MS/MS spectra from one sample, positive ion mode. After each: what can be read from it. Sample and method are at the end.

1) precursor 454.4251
454.426=48 (C28H56NO3+ (precursor))
451.269=4
438.418=9
437.415=26
436.415=100 (C28H54NO2+)
414.264=6
413.270=5
409.412=4
408.422=12 (C27H54NO+)
403.325=3
395.152=3
394.407=4
393.286=3
369.790=3
352.368=3
328.718=3
302.154=5
301.139=4
285.152=4
278.830=4
276.830=3
270.316=47 (C18H40N+)
269.299=3
268.299=3
253.251=3
211.174=4
207.098=4
189.023=3
185.132=4
184.132=21 (C10H18NO2+)
167.122=6
166.123=28 (C10H16NO+)
138.123=5
121.012=3
102.062=4
97.104=4
ID: The ion is C28H56NO3+. A better scan would help confirm this. Confidence 0.95. RT = 353 s

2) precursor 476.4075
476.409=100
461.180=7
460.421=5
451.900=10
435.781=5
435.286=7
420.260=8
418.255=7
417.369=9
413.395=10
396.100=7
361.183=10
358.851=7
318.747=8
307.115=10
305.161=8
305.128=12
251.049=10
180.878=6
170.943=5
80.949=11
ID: Tentative composition C28H55NNaO3+. This ion alone may not settle the call. RT = 353 s

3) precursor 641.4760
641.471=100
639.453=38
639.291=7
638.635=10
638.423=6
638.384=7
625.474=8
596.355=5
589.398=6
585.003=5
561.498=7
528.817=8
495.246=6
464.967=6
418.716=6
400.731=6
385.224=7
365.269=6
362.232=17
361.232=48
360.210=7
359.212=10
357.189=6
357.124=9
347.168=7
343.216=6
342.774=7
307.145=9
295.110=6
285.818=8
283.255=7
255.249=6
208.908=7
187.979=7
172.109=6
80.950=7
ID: Tentative composition C40H65O6+. A better scan would help confirm this. Much of the strong signal is not assigned to this ion. RT = 355 s

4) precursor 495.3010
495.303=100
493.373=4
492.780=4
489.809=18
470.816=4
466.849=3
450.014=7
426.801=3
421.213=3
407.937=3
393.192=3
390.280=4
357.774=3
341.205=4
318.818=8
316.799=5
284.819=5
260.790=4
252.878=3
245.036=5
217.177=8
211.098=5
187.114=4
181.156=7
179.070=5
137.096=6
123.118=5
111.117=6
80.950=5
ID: The ion is C29H45NaO3P+. This ion alone may not settle the call. RT = 356 s

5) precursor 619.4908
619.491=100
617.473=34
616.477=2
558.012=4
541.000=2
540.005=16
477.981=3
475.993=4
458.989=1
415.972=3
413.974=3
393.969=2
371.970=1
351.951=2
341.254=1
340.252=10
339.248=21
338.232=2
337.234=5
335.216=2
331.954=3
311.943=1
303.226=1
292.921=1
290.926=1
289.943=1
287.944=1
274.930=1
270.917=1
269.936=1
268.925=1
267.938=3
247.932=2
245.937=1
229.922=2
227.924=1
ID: Tentative composition C38H67O6+. A better scan would help confirm this. RT = 356 s

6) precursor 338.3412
338.342=100 (C22H44NO+ (precursor))
322.320=4
321.313=18 (C22H41O+)
304.307=2
303.304=11 (C22H39+)
282.279=1 (C18H36NO+)
254.242=2
247.238=2
240.229=2 (C15H30NO+)
226.214=3 (C14H28NO+)
212.201=4 (C13H26NO+)
198.186=2 (C12H24NO+)
191.181=3
184.168=3 (C11H22NO+)
177.164=3 (C13H21+)
170.153=2 (C10H20NO+)
167.140=2
156.137=2 (C9H18NO+)
149.131=5 (C11H17+)
142.123=3 (C8H16NO+)
139.113=1
137.132=2 (C10H17+)
135.117=3 (C10H15+)
128.106=3 (C7H14NO+)
125.132=2 (C9H17+)
121.101=3 (C9H13+)
114.090=4 (C6H12NO+)
111.116=8 (C8H15+)
111.079=3 (C7H11O+)
109.101=3 (C8H13+)
100.078=2
97.101=5 (C7H13+)
95.084=2 (C7H11+)
86.058=1 (C4H8NO+)
85.100=2 (C6H13+)
83.085=4 (C6H11+)
ID: A weak lead: FA 22:1 amide, C22H43NO, [M+H]+. A better scan would help confirm this. Confidence 0.53. RT = 357 s

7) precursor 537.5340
537.536=60 (C34H69N2O2+ (precursor))
535.461=7
535.329=2
534.461=5
521.410=2
520.529=3
519.531=4
518.466=3
503.441=3
496.306=3
489.797=5
469.019=2
460.136=3
408.761=2
363.788=3
345.272=2
327.332=3
318.785=3
300.309=5
299.308=31
298.918=2
294.944=3
284.284=2
283.281=25
283.247=3
282.280=100 (C18H36NO+)
281.293=35 (C18H37N2+)
280.915=3
205.156=3
190.887=2
189.112=2
177.017=3
151.109=3
139.152=4
90.974=4
82.942=3
ID: Tentatively N-[2-(hexadecanoylamino)ethyl]hexadecanamide, CCCCCCCCCCCCCCCC(=O)NCCNC(=O)CCCCCCCCCCCCCCC or a related isomer (C34H68N2O2, [M+H]+). A better scan would help confirm this. Confidence 0.63. RT = 360 s.
Possible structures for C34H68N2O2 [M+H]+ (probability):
  N-[2-(hexadecanoylamino)ethyl]hexadecanamide, CCCCCCCCCCCCCCCC(=O)NCCNC(=O)CCCCCCCCCCCCCCC (0.63)
  other (0.37)

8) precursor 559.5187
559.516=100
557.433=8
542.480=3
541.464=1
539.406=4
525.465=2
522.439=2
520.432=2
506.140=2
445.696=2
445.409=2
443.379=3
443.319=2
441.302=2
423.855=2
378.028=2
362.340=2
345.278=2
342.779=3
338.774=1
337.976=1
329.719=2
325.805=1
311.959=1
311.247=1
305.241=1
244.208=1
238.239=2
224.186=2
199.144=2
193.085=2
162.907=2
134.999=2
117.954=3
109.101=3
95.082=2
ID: Tentative composition C34H68N2NaO2+. This ion alone may not settle the call. RT = 361 s

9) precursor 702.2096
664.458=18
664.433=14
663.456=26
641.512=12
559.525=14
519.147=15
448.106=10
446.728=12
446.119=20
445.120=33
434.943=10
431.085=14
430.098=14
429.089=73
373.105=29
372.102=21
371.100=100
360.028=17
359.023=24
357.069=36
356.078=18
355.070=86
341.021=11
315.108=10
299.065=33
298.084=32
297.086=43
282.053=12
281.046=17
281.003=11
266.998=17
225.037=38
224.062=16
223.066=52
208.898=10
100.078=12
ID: Reads as siloxane background ion. A better scan would help confirm this. Confidence 0.93. RT = 363 s

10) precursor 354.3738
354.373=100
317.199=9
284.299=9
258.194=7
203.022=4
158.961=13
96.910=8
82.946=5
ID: Tentative composition C23H48NO+. A better scan would help confirm this. RT = 369 s

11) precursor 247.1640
247.167=24 (C12H19N6+ (precursor))
238.908=6
206.134=13
125.090=7
124.086=100 (C6H10N3+)
115.963=4
107.961=4
ID: Tentative composition C12H19N6+. A better scan would help confirm this. Confidence 0.86. RT = 369 s

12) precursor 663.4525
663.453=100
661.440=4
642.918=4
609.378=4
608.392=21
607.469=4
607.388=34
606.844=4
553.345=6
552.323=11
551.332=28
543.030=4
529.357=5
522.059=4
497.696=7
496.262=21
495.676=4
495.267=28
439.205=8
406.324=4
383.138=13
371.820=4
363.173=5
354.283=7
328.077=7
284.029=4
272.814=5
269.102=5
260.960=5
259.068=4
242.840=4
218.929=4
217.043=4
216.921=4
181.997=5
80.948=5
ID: Likely formula C42H63O4P ([M+H]+, ion C42H64O4P+). RT = 375 s

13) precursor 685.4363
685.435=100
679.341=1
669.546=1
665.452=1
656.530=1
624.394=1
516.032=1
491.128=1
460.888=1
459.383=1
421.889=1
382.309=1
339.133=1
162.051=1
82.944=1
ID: The ion is C42H63NaO4P+. This ion alone may not settle the call. RT = 376 s

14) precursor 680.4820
678.590=11
677.426=13
676.963=15
666.482=12
665.449=10
664.457=49
663.455=100 (C42H64O4P+)
645.446=13 (C42H62O3P+)
623.415=12 (C39H60O4P+)
609.402=15 (C38H58O4P+)
608.387=18 (C37H55NO4P+)
607.386=52 (C38H56O4P+)
596.764=12
595.169=10
552.329=15
551.335=24
543.053=14
533.273=10
509.008=10
495.267=27 (C30H40O4P+)
491.665=10
479.831=9
456.685=11
397.036=10
383.131=20
344.805=13
322.931=16
322.793=10
297.041=12
292.125=10
277.180=14
256.818=11
248.903=10
190.900=15
188.948=19
123.038=11
ID: Likely Tris(2,4-di-tert-butylphenyl)phosphate, CC(C)(C)c1ccc(OP(=O)(Oc2ccc(C(C)(C)C)cc2C(C)(C)C)Oc2ccc(C(C)(C)C)cc2C(C)(C)C)c(C(C)(C)C)c1 (C42H63O4P, [M+NH4]+). Class: Organic phosphoric acids and derivatives. A better scan would help confirm this. Confidence 0.74. RT = 378 s.
Possible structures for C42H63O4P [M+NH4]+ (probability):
  Tris(2,4-di-tert-butylphenyl)phosphate, CC(C)(C)c1ccc(OP(=O)(Oc2ccc(C(C)(C)C)cc2C(C)(C)C)Oc2ccc(C(C)(C)C)cc2C(C)(C)C)c(C(C)(C)C)c1 (0.74)
  other (0.26)

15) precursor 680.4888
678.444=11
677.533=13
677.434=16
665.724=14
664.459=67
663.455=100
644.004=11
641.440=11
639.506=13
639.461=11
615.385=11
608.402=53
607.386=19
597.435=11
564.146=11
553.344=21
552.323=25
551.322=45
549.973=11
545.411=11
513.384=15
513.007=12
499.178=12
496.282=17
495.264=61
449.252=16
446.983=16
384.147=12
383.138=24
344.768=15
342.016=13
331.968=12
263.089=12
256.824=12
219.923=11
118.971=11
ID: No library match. Ranked ion formulas (unconfirmed): C42H66NO6+ (score 0.08, explains 69%). Precursor loses NH3 to 663.455. RT = 379 s

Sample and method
Sample origin: Homo sapiens
Mass spectrometer: maXis
Dataset: DrugMetabolism
